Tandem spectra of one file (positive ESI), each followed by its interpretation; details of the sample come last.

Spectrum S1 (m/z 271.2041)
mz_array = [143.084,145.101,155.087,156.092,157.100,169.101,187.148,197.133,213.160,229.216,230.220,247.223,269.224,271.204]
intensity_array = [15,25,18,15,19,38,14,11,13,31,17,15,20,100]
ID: Ion formula probably C19H27O+. This scan alone may not settle the call. RT = 673 s

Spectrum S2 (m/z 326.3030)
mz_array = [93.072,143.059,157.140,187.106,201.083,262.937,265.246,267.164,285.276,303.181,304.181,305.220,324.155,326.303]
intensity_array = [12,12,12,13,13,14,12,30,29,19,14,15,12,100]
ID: Ion formula probably C20H40NO2+. This scan alone may not settle the call. Much of the strong signal is not assigned to this ion. RT = 673 s

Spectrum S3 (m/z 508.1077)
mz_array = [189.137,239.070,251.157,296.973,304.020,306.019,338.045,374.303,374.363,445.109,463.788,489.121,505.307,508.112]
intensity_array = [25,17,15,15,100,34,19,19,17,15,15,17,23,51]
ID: Ranked ion formulas (unconfirmed): C15H27NO16P+, score 0.10. RT = 667 s

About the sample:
Organism or sample type: Actinomyces meyeri
MS platform: maXis
Run details: material: biofilm extract
Data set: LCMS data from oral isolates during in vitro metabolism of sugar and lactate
